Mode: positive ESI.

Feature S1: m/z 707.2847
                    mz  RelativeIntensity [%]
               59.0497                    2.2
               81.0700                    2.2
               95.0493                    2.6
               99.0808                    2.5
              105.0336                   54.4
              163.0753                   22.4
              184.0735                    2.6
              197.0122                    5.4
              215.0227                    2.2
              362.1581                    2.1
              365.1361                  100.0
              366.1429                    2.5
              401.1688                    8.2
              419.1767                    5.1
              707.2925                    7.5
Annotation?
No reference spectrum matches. Ranked ion formulas (unconfirmed): C34H47N2O12S+ 0.08. Retention time: 5.3 min.

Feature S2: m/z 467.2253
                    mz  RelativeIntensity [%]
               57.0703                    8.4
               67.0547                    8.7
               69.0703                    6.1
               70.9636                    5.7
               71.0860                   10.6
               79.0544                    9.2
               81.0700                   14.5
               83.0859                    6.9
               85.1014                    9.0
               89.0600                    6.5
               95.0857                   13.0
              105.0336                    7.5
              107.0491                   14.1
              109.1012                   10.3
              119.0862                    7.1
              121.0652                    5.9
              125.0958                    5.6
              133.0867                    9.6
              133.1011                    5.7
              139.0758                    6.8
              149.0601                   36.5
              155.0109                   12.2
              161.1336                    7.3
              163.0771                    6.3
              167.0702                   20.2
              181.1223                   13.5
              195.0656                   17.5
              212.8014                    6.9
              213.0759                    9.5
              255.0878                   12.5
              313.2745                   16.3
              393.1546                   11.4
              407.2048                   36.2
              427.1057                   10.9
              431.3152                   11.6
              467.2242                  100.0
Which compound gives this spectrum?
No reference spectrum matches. No formula scored well. Precursor loses C2H4O2 to 407.2048. By mass alone: 139.0758 C8H11O2+, 133.1011 C10H13+, 125.0958 C8H13O+, 121.0652 C8H9O+, 109.1012 C8H13+, 107.0491 C7H7O+, 95.0857 C7H11+, 89.0600 C4H9O2+, 85.1014 C6H13+, 83.0859 C6H11+, 81.0700 C6H9+, 79.0544 C6H7+, 71.0860 C5H11+, 69.0703 C5H9+, 67.0547 C5H7+, 57.0703 C4H9+. Often a marker: 89.0600 (polyethylene glycol unit); isomers are possible. Retention time: 5.3 min.

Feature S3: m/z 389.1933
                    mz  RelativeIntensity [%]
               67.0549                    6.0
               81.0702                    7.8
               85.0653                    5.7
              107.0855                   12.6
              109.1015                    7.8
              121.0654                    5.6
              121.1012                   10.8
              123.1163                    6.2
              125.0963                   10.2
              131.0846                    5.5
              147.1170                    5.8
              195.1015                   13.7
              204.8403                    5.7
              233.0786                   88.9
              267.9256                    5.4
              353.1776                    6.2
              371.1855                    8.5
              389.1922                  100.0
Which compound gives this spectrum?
Ion C20H30NaO6+, likely [M+Na]+ of C20H30O6; structure open. (p = 0.89). Retention time: 5.0 min.
Assigned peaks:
  389.1922 C20H30NaO6+ (precursor)
  233.0786 C11H14NaO4+
  195.1015 C11H15O3+
  147.1170 C11H15+
  131.0846 C10H11+
  125.0963 C8H13O+
  123.1163 C9H15+
  121.1012 C9H13+
  121.0654 C8H9O+
  109.1015 C8H13+
  107.0855 C8H11+
  85.0653 C5H9O+
  81.0702 C6H9+
  67.0549 C5H7+

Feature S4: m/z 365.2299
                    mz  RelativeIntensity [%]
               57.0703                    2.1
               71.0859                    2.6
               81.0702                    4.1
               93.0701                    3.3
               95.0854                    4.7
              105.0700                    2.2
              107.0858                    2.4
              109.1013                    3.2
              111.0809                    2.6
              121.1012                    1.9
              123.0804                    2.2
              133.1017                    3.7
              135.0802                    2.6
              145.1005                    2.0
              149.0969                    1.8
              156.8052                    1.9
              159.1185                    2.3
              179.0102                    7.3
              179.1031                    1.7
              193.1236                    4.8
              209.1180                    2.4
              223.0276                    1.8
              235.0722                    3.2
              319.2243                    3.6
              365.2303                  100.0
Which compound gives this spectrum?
Ion formula C19H34NaO5+; adduct and structure open. This ion alone may not settle the call. (p = 0.92). Retention time: 5.0 min.
Assigned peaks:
  365.2303 C19H34NaO5+ (precursor)
  319.2243 C18H32NaO3+ loss of CH2O2
  209.1180 C12H17O3+
  149.0969 C10H13O+
  145.1005 C11H13+
  135.0802 C9H11O+
  133.1017 C10H13+
  123.0804 C8H11O+
  121.1012 C9H13+
  111.0809 C7H11O+
  109.1013 C8H13+
  107.0858 C8H11+
  105.0700 C8H9+
  95.0854 C7H11+
  93.0701 C7H9+
  81.0702 C6H9+
  71.0859 C5H11+
  57.0703 C4H9+

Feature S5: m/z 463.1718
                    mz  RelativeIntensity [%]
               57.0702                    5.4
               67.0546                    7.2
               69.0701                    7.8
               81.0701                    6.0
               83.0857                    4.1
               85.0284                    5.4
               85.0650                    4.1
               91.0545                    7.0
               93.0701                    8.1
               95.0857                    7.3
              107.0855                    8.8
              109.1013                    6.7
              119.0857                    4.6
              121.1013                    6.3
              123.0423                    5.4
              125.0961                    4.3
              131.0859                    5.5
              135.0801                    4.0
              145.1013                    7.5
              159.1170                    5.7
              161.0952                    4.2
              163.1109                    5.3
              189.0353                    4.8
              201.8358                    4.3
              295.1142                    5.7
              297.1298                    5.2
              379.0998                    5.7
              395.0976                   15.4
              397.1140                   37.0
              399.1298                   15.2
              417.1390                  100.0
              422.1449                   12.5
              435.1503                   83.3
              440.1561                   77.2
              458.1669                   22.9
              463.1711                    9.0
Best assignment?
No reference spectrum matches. No formula scored well. By mass alone: 159.1170 C12H15+, 145.1013 C11H13+, 131.0859 C10H11+, 121.1013 C9H13+, 109.1013 C8H13+, 107.0855 C8H11+, 95.0857 C7H11+, 93.0701 C7H9+, 91.0545 C7H7+, 85.0284 C4H5O2+, 81.0701 C6H9+, 69.0701 C5H9+, 67.0546 C5H7+, 57.0702 C4H9+. Retention time: 5.2 min.

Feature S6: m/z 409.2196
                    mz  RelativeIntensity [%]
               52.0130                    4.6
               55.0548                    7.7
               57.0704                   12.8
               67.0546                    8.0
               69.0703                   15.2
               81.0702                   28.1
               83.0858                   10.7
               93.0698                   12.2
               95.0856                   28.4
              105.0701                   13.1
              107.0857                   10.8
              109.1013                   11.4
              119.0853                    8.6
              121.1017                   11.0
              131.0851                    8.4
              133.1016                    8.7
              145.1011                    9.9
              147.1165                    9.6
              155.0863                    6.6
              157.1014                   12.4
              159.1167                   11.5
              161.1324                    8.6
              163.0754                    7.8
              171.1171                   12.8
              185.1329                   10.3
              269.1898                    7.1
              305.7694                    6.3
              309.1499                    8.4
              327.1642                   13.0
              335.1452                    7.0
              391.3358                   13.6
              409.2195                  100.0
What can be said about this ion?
Ion C20H34NaO7+, likely [M+Na]+ of C20H34O7; structure open. A better scan would help confirm this. (p = 0.85). Retention time: 5.2 min.
Assigned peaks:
  409.2195 C20H34NaO7+ (precursor)
  269.1898 C19H25O+
  185.1329 C14H17+
  171.1171 C13H15+
  163.0754 C10H11O2+
  161.1324 C12H17+
  159.1167 C12H15+
  157.1014 C12H13+
  155.0863 C12H11+
  147.1165 C11H15+
  145.1011 C11H13+
  133.1016 C10H13+
  131.0851 C10H11+
  121.1017 C9H13+
  119.0853 C9H11+
  109.1013 C8H13+
  107.0857 C8H11+
  105.0701 C8H9+
  95.0856 C7H11+
  93.0698 C7H9+
  83.0858 C6H11+
  81.0702 C6H9+
  69.0703 C5H9+
  67.0546 C5H7+
  57.0704 C4H9+
  55.0548 C4H7+

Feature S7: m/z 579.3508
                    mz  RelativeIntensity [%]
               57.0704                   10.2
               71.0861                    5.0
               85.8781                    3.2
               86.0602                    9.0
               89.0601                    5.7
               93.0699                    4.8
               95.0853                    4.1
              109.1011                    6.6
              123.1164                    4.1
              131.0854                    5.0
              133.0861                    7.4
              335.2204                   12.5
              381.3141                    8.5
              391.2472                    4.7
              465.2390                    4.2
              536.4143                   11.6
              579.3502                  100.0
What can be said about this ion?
Ion formula probably C30H52NaO9+. This ion alone may not settle the call. (p = 0.72). Retention time: 5.2 min.
Assigned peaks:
  579.3502 C30H52NaO9+ (precursor)
  391.2472 C23H35O5+
  381.3141 C25H42NaO+
  335.2204 C18H32NaO4+
  133.0861 C6H13O3+
  131.0854 C10H11+
  123.1164 C9H15+
  109.1011 C8H13+
  95.0853 C7H11+
  93.0699 C7H9+
  89.0601 C4H9O2+
  71.0861 C5H11+
  57.0704 C4H9+

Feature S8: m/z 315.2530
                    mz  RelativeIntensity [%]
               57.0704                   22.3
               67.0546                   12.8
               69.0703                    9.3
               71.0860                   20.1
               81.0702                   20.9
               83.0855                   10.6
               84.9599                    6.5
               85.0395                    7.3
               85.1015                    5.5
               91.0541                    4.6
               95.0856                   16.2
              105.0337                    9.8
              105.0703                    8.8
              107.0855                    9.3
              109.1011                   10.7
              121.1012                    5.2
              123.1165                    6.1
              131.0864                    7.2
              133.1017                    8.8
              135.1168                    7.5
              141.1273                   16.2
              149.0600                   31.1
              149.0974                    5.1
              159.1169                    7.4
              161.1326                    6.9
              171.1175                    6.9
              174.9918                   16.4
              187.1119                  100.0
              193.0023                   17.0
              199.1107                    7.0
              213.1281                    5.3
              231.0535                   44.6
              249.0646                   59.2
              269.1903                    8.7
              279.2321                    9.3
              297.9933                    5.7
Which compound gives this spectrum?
Ion formula C18H35O4+; adduct and structure open. This ion alone may not settle the call. Retention time: 5.1 min.

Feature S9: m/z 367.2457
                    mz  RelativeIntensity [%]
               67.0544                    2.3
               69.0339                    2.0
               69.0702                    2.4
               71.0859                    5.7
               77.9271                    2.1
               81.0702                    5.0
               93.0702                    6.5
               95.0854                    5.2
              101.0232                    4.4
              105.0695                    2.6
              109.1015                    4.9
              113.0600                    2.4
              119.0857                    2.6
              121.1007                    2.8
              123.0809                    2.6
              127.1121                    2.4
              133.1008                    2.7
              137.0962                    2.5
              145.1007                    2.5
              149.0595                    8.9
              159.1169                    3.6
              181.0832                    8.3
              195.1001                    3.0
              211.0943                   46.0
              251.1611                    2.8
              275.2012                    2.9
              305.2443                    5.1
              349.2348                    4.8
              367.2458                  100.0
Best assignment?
Ion formula probably C19H36NaO5+. Class: Fatty Acyls. (p = 0.84). Retention time: 5.0 min.
Assigned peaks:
  367.2458 C19H36NaO5+ (precursor)
  349.2348 C19H34NaO4+ loss of H2O
  275.2012 C18H27O2+ loss of CH9NaO3
  251.1611 C13H24NaO3+
  211.0943 C9H16NaO4+
  195.1001 C9H16NaO3+
  181.0832 C8H14NaO3+
  159.1169 C12H15+
  149.0595 C9H9O2+
  145.1007 C11H13+
  137.0962 C9H13O+
  133.1008 C10H13+
  127.1121 C8H15O+
  123.0809 C8H11O+
  121.1007 C9H13+
  119.0857 C9H11+
  113.0600 C6H9O2+
  109.1015 C8H13+
  105.0695 C8H9+
  101.0232 C4H5O3+
  95.0854 C7H11+
  93.0702 C7H9+
  81.0702 C6H9+
  71.0859 C5H11+
  69.0702 C5H9+
  69.0339 C4H5O+
  67.0544 C5H7+

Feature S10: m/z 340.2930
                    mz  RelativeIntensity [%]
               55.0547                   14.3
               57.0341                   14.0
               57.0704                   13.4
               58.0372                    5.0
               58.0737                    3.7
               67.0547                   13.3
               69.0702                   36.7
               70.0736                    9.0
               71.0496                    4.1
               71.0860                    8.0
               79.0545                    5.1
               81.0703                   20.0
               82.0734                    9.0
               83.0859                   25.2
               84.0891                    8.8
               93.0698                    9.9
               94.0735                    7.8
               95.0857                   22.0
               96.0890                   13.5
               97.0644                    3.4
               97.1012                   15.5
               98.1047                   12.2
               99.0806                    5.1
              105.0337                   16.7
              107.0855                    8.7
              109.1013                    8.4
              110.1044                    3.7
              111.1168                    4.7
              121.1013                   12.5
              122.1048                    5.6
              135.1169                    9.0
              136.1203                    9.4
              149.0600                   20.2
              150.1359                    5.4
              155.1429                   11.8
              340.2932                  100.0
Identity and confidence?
Likely the lipid MG 18:1 (C21H40O4, [M+H-H2O]+). The selected precursor is its M+1 isotope peak. (p = 0.77). Retention time: 5.3 min.

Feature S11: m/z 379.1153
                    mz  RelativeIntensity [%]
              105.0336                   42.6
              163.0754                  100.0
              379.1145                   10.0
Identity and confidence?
Ion formula probably C20H20NaO6+. (p = 0.68). Retention time: 5.3 min.
Assigned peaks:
  379.1145 C20H20NaO6+ (precursor)
  163.0754 C10H11O2+
  105.0336 C7H5O+

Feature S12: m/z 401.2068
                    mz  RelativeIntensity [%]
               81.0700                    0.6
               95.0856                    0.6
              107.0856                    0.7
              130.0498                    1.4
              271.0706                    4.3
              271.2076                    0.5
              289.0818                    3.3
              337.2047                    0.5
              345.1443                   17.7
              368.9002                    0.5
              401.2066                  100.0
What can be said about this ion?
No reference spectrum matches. Ranked ion formulas (unconfirmed): C22H29N2O5+ 0.64. If right, neutral C22H28N2O5, [M+H]+. Assuming C22H29N2O5+: peaks explained: 345.1443 C18H21N2O5+, 289.0818 C14H13N2O5+, 271.0706 C14H11N2O4+, 130.0498 C5H8NO3+, 107.0856 C8H11+. Precursor loses C4H8 to 345.1443. Retention time: 5.1 min.

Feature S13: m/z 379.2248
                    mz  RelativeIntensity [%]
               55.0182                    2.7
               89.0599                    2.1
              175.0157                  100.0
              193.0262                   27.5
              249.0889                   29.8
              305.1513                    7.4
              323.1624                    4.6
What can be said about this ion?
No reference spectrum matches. Ranked ion formulas (unconfirmed): C18H36O6P+ 0.54; C23H32NaO3+ 0.08. If right, neutral C18H35O6P, [M+H]+. Assuming C18H36O6P+: fragment formulas: 323.1624 C14H28O6P+, 305.1513 C14H26O5P+, 249.0889 C10H18O5P+, 193.0262 C6H10O5P+, 175.0157 C6H8O4P+. Retention time: 5.1 min.

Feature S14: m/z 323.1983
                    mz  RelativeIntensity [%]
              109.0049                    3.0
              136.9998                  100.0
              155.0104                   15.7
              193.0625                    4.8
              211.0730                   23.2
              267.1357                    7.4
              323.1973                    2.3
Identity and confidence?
Likely butyl 3-dibutoxyphosphorylpropanoate, CCCCOC(=O)CCP(=O)(OCCCC)OCCCC (C15H31O5P, [M+H]+). Class: Organic phosphonic acids and derivatives. (p = 0.73). Retention time: 5.2 min.
Chance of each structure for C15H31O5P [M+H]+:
  0.73 butyl 3-dibutoxyphosphorylpropanoate, CCCCOC(=O)CCP(=O)(OCCCC)OCCCC
  0.27 none of these
Assigned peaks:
  323.1973 C15H32O5P+ (precursor)
  267.1357 C11H24O5P+ loss of C4H8
  211.0730 C7H16O5P+
  193.0625 C7H14O4P+
  155.0104 C3H8O5P+
  136.9998 C3H6O4P+

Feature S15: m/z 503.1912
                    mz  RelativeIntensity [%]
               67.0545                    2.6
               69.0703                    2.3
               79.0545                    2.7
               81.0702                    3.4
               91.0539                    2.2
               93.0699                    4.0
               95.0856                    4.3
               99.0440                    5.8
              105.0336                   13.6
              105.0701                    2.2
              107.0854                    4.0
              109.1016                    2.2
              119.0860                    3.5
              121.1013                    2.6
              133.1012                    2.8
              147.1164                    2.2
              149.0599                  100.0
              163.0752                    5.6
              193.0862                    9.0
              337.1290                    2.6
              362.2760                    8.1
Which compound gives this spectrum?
Ion C26H31O10+, likely [M+H]+ of C26H30O10; structure open. (p = 0.79). Retention time: 5.0 min.
Chance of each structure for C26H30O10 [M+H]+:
  0.16 O=C(CCC(=O)OCCOCCOC(=O)c1ccccc1)OCCOCCOC(=O)c1ccccc1 (in silico)
  0.84 none of these
Assigned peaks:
  193.0862 C11H13O3+
  163.0752 C10H11O2+
  149.0599 C9H9O2+
  107.0854 C8H11+
  105.0336 C7H5O+
  99.0440 C5H7O2+
  95.0856 C7H11+
  93.0699 C7H9+

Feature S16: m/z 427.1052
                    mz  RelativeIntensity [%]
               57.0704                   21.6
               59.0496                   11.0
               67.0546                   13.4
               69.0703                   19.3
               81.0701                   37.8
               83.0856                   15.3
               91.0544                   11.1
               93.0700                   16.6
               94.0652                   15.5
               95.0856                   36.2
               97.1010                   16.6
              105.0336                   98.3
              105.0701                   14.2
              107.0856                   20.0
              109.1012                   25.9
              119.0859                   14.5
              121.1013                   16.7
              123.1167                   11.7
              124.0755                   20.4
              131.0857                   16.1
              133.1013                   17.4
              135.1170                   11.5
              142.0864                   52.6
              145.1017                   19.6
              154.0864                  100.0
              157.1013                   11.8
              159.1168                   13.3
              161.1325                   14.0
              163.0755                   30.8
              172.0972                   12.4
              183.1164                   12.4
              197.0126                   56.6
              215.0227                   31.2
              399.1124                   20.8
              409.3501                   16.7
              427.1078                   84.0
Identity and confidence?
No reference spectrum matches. No formula scored well. By mass alone: 172.0972 C8H14NO3+, 161.1325 C12H17+, 159.1168 C12H15+, 157.1013 C12H13+, 154.0864 C8H12NO2+, 145.1017 C11H13+, 142.0864 C7H12NO2+, 135.1170 C10H15+, 133.1013 C10H13+, 131.0857 C10H11+, 124.0755 C7H10NO+, 123.1167 C9H15+, 121.1013 C9H13+, 119.0859 C9H11+, 109.1012 C8H13+, 107.0856 C8H11+, 105.0701 C8H9+, 97.1010 C7H13+, 95.0856 C7H11+, 94.0652 C6H8N+, 93.0700 C7H9+, 91.0544 C7H7+, 83.0856 C6H11+, 81.0701 C6H9+, 69.0703 C5H9+, 67.0546 C5H7+, 59.0496 C3H7O+, 57.0704 C4H9+. Retention time: 5.3 min.

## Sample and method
Organism: Homo sapiens
Acquired on: Q Exactive
Preparation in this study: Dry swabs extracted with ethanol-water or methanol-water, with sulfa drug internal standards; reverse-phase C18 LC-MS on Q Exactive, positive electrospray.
Sample metadata: method: C18 reverse phase, positive ESI, Q Exactive; clinical group: Staphylococcus aureus device infection; extract: methanol-water (4:1); time: day 17; treatment: bacteriophage therapy with antibiotics; material: saliva swab
Project: Bacteriophage
Tags: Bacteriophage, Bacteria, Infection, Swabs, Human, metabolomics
